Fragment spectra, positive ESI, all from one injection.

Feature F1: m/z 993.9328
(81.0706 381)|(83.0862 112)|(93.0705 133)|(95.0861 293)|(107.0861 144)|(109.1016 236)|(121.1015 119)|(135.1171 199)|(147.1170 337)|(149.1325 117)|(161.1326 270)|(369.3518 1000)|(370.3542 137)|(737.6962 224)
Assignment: Fragments with one fitting formula: 161.1326 C12H17+, 149.1325 C11H17+, 147.1170 C11H15+, 135.1171 C10H15+, 121.1015 C9H13+, 109.1016 C8H13+, 107.0861 C8H11+, 95.0861 C7H11+, 93.0705 C7H9+, 83.0862 C6H11+, 81.0706 C6H9+. Elutes at 812 s.

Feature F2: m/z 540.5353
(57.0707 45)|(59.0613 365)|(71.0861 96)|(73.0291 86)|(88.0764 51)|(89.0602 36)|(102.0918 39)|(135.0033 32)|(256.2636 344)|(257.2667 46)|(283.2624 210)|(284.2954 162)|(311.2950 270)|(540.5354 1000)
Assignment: The ion is C34H70NO3+. (p = 0.95). Elutes at 943 s.
Assigned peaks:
- 540.5354 precursor
- 311.2950 C20H39O2+
- 284.2954 C18H38NO+
- 256.2636 C16H34NO+
- 73.0291 C3H5O2+
- 71.0861 C5H11+
- 57.0707 C4H9+

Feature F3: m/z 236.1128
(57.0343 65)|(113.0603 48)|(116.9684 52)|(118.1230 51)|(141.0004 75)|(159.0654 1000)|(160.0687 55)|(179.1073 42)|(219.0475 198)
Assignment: [M+NH4]+ of C9H14O6; probably triacetin, CC(=O)OCC(COC(C)=O)OC(C)=O or a near isomer. (p = 0.81). Elutes at 888 s.
Possible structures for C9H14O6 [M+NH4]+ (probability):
- triacetin, CC(=O)OCC(COC(C)=O)OC(C)=O 0.41
- 1,1-diacetyloxypropan-2-yl acetate, CC(=O)OC(C)C(OC(C)=O)OC(C)=O 0.04
- not listed 0.55
Assigned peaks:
- 159.0654 C7H11O4+ (loss of C2H7NO2)
- 113.0603 C6H9O2+
- 57.0343 C3H5O+

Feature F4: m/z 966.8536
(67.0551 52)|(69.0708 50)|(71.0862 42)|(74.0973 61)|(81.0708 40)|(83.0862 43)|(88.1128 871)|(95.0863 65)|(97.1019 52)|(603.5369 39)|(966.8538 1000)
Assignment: Best ion formula, uncertain: C61H114NaO6+. The selected precursor is its M+1 isotope peak. Elutes at 837 s.

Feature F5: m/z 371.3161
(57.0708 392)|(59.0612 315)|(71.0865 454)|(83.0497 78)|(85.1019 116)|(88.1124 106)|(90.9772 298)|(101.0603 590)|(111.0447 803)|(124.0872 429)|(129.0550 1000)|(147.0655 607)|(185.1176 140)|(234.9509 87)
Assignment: Tentatively Di(2-ethylhexyl) adipate, CCCCC(CC)COC(=O)CCCCC(=O)OCC(CC)CCCC (C22H42O4, [M+H]+). (p = 0.57). Elutes at 1003 s.
Possible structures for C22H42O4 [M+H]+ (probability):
- Di(2-ethylhexyl) adipate, CCCCC(CC)COC(=O)CCCCC(=O)OCC(CC)CCCC 0.57
- not listed 0.43
Assigned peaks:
- 185.1176 C10H17O3+
- 147.0655 C6H11O4+
- 129.0550 C6H9O3+
- 111.0447 C6H7O2+
- 101.0603 C5H9O2+
- 85.1019 C6H13+
- 83.0497 C5H7O+
- 71.0865 C5H11+
- 57.0708 C4H9+

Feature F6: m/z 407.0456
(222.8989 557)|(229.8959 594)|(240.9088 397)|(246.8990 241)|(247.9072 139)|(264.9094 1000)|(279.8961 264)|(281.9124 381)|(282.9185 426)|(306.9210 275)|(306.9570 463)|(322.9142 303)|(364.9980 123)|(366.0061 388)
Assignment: Reads as inorganic or metal-containing ion. (p = 0.65). Elutes at 1045 s.

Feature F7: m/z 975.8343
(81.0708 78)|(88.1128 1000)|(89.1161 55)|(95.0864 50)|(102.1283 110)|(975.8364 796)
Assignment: The ion is C62H112NaO6+. This ion alone may not settle the call. Much of the strong signal is not assigned to this ion. Elutes at 822 s.

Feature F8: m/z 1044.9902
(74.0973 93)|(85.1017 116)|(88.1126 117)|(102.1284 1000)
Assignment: Best ion formula, uncertain: C67H130NO6+. (p = 0.72). Elutes at 841 s.
Assigned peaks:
- 85.1017 C6H13+

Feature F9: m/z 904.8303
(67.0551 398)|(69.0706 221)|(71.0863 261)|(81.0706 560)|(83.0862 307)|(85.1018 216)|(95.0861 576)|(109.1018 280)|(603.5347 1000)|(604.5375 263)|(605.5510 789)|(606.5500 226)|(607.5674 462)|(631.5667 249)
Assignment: The ion is C57H110NO6+. Likely class: Glycerolipids. (p = 1.00). Elutes at 814 s.
Assigned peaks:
- 631.5667 C41H75O4+
- 607.5674 C39H75O4+
- 606.5500 C38H72NO4+
- 605.5510 C39H73O4+
- 109.1018 C8H13+
- 95.0861 C7H11+
- 85.1018 C6H13+
- 83.0862 C6H11+
- 81.0706 C6H9+
- 71.0863 C5H11+
- 69.0706 C5H9+
- 67.0551 C5H7+

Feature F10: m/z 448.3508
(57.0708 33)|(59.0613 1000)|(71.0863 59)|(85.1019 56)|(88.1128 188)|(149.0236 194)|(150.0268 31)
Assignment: Fragments with one fitting formula: 88.1128 C5H14N+, 85.1019 C6H13+, 71.0863 C5H11+, 59.0613 C2H7N2+. Elutes at 910 s.

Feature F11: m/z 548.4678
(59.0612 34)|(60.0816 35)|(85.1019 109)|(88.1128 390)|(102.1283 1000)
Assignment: Tentative formulas, best first: C34H62NO4+, score 0.84. If C34H62NO4+: fragment formulas: 102.1283 C6H16N+, 88.1128 C5H14N+, 85.1019 C6H13+. Elutes at 958 s.

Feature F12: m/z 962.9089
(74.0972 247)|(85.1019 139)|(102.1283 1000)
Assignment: Best ion formula, uncertain: C61H120NO6+. This scan alone may not settle the call. (p = 0.77). Elutes at 810 s.
Assigned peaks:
- 85.1019 C6H13+

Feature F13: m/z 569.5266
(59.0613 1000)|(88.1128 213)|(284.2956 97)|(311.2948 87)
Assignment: Best ion formula, uncertain: C34H69N2O4+. This ion alone may not settle the call. (p = 0.71). Elutes at 936 s.
Assigned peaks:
- 311.2948 C20H39O2+
- 284.2956 C18H38NO+
- 88.1128 C5H14N+
- 59.0613 C2H7N2+

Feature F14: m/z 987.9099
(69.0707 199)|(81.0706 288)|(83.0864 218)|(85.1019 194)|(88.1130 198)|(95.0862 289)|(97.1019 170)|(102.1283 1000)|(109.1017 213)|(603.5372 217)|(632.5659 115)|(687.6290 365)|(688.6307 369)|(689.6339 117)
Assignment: The ion is C63H120NO6+. The selected precursor is its M+1 isotope peak. (p = 0.98). Elutes at 836 s.

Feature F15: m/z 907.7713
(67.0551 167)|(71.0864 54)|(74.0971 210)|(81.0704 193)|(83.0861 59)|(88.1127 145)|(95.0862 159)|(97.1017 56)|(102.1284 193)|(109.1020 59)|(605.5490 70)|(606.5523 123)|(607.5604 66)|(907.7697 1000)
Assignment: Fragments with one fitting formula: 109.1020 C8H13+, 102.1284 C6H16N+, 97.1017 C7H13+, 95.0862 C7H11+, 88.1127 C5H14N+, 83.0861 C6H11+, 81.0704 C6H9+, 74.0971 C4H12N+, 71.0864 C5H11+, 67.0551 C5H7+. Elutes at 869 s.

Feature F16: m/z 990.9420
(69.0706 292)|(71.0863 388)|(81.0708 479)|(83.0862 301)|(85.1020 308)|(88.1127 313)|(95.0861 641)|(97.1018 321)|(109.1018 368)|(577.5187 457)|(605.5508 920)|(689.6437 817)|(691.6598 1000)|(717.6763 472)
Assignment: The ion is C63H124NO6+. (p = 0.99). Elutes at 863 s.
Assigned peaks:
- 717.6763 C47H89O4+
- 605.5508 C39H73O4+
- 109.1018 C8H13+
- 97.1018 C7H13+
- 95.0861 C7H11+
- 85.1020 C6H13+
- 83.0862 C6H11+
- 81.0708 C6H9+
- 71.0863 C5H11+
- 69.0706 C5H9+

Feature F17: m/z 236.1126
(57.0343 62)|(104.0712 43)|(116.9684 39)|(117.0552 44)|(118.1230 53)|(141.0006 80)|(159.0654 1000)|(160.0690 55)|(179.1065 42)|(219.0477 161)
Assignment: [M+NH4]+ of C9H14O6; probably triacetin, CC(=O)OCC(COC(C)=O)OC(C)=O or a near isomer. (p = 0.82). Elutes at 848 s.
Possible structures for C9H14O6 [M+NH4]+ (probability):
- triacetin, CC(=O)OCC(COC(C)=O)OC(C)=O 0.41
- 1,1-diacetyloxypropan-2-yl acetate, CC(=O)OC(C)C(OC(C)=O)OC(C)=O 0.04
- not listed 0.55
Assigned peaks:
- 159.0654 C7H11O4+ (loss of C2H7NO2)
- 117.0552 C5H9O3+
- 57.0343 C3H5O+

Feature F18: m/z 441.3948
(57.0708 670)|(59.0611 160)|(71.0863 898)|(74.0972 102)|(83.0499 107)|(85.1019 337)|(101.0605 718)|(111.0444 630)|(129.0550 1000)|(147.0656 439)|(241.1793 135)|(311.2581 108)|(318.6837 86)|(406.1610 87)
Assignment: C27H53O4+; most likely C27H52O4 as [M+H]+. No structure assigned. (p = 0.88). Elutes at 1039 s.
Possible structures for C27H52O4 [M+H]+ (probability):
- CCCCCCCCCCCCCOC(=O)CCCCC(=O)OCCCCCCCC (in silico) 0.14
- not listed 0.86
Assigned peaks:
- 311.2581 C19H35O3+
- 147.0656 C6H11O4+
- 129.0550 C6H9O3+
- 111.0444 C6H7O2+
- 101.0605 C5H9O2+
- 85.1019 C6H13+
- 83.0499 C5H7O+
- 71.0863 C5H11+
- 57.0708 C4H9+

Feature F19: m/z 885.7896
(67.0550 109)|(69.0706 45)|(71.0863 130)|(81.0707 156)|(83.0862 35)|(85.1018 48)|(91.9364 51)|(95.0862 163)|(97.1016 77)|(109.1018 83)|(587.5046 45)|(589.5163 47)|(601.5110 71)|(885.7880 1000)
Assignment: Best ion formula, uncertain: C55H106NaO6+. Elutes at 826 s.
Assigned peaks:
- 885.7880 precursor
- 587.5046 C36H68NaO4+
- 109.1018 C8H13+
- 97.1016 C7H13+
- 95.0862 C7H11+
- 85.1018 C6H13+
- 83.0862 C6H11+
- 81.0707 C6H9+
- 71.0863 C5H11+
- 69.0706 C5H9+
- 67.0550 C5H7+

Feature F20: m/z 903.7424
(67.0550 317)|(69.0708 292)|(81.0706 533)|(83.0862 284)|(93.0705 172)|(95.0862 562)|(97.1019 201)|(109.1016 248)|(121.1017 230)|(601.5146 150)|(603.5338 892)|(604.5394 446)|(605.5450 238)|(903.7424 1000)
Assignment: C57H100NaO6+; most likely C57H100O6 as [M+Na]+. No structure assigned. (p = 0.74). Elutes at 978 s.
Assigned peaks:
- 903.7424 precursor
- 603.5338 C37H72NaO4+
- 121.1017 C9H13+
- 109.1016 C8H13+
- 97.1019 C7H13+
- 95.0862 C7H11+
- 93.0705 C7H9+
- 83.0862 C6H11+
- 81.0706 C6H9+
- 69.0708 C5H9+
- 67.0550 C5H7+

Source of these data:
Species: Homo sapiens
Study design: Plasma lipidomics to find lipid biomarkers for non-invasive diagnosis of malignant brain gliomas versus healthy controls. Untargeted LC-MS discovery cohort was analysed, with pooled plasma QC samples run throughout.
Extract: chloroform/methanol (2:1)
Material: plasma
Title: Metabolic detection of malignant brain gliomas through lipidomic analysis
